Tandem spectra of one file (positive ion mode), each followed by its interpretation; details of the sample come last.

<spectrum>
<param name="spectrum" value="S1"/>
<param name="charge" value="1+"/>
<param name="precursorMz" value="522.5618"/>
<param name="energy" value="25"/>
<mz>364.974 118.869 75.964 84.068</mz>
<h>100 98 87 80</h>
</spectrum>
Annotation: Reads as inorganic or metal-containing ion. RT = 881 s

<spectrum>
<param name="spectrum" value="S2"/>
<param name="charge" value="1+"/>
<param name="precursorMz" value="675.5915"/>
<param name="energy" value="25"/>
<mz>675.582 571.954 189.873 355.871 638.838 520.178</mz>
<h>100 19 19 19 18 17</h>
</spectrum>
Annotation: Reads as inorganic or metal-containing ion. RT = 885 s

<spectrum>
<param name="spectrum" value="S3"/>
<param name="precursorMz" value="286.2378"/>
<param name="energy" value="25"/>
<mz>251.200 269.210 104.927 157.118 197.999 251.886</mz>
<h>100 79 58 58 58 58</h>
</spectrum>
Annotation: Best ion formula, uncertain: C16H32NO3+. This scan alone may not settle the call. RT = 903 s

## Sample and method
Sample origin: Homo sapiens
Instrument: Thermo Q Exactive Orbitrap
Method: positive ion mode
Genotype: STBD1 knockdown (shSTBD1)
Extract: methanol-chloroform lipid extraction
Medium: DMEM with 10% fetal bovine serum
Strain: RCC4
Material: renal cancer cells
Dataset: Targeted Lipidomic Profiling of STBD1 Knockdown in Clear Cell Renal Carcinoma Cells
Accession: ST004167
